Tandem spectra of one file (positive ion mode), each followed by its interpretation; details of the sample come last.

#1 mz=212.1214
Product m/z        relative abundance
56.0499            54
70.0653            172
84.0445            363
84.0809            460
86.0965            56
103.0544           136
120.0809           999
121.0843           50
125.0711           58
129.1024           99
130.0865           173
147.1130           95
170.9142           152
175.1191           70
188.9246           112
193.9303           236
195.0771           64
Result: Low-mass fragments fit 120.0809 C8H10N+, 86.0965 C5H12N+, 84.0809 C5H10N+, 70.0653 C4H8N+, 56.0499 C3H6N+. Often a marker: 120.0809 (phenylalanine immonium), 84.0809 (lysine or pipecolate immonium), 70.0653 (proline immonium); isomers are possible. Elutes at 0.5 min.

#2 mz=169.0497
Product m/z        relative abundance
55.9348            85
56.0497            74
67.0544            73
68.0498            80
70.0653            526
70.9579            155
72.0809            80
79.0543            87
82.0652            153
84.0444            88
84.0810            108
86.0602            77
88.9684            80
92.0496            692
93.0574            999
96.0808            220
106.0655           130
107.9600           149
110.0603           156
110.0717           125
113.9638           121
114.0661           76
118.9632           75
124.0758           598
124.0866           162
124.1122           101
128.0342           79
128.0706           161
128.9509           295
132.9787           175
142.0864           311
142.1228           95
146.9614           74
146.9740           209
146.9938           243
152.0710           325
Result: Low-mass fragments fit 128.0342 C5H6NO3+, 106.0655 C7H8N+, 92.0496 C6H6N+, 79.0543 C6H7+, 67.0544 C5H7+. Elutes at 0.7 min.

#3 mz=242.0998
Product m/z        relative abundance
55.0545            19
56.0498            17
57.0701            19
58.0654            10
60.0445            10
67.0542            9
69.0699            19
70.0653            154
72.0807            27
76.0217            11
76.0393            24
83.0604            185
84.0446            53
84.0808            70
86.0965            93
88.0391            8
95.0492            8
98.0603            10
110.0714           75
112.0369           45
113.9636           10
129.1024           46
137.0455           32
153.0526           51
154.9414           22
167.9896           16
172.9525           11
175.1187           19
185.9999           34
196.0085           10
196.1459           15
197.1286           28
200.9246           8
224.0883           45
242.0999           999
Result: Ion C9H17NNaO5+, likely [M+Na]+ of C9H17NO5; structure open. (p = 0.96). Elutes at 0.7 min.
Peak assignments: 55.0545 C4H7+ (loss of C5H10NNaO5); 56.0498 C3H6N+ (loss of C6H11NaO5); 57.0701 C4H9+ (loss of C5H8NNaO5); 58.0654 C3H8N+ (loss of C6H9NaO5); 60.0445 C2H6NO+ (loss of C7H11NaO4); 67.0542 C5H7+ (loss of C4H10NNaO5); 69.0699 C5H9+ (loss of C4H8NNaO5); 70.0653 C4H8N+ (loss of C5H9NaO5); 72.0807 C4H10N+ (loss of C5H7NaO5); 76.0393 C2H6NO2+ (loss of C7H11NaO3); 84.0446 C4H6NO+ (loss of C5H11NaO4); 84.0808 C5H10N+ (loss of C4H7NaO5); 86.0965 C5H12N+ (loss of C4H5NaO5); 88.0391 C3H6NO2+ (loss of C6H11NaO3); 95.0492 C6H7O+ (loss of C3H10NNaO4); 98.0603 C5H8NO+ (loss of C4H9NaO4); 112.0369 C3H7NNaO2+ (loss of C6H10O3); 137.0455 C4H9O5+ (loss of C5H8NNa); 153.0526 C6H10NaO3+ (loss of C3H7NO2); 242.0999 C9H17NNaO5+ (precursor)
Chance of each structure for C9H17NO5 [M+Na]+: pantothenic acid, CC(C)(CO)C(O)C(=O)NCCC(=O)O, p=0.18; 3-[(2,4-dihydroxy-4-methylpentanoyl)amino]propanoic acid, CC(C)(O)CC(O)C(=O)NCCC(=O)O, p=0.03; something else, p=0.79

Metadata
Sample origin: Mus musculus
Mass spectrometer: Q Exactive
Material: large intestine tissue
Method: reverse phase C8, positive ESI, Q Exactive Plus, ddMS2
Time: 12 days post infection
Health: healthy
Setting: 5 cm from anus
Treatment: uninfected control
Dataset: Mice GIMap Large-Intestine Positive
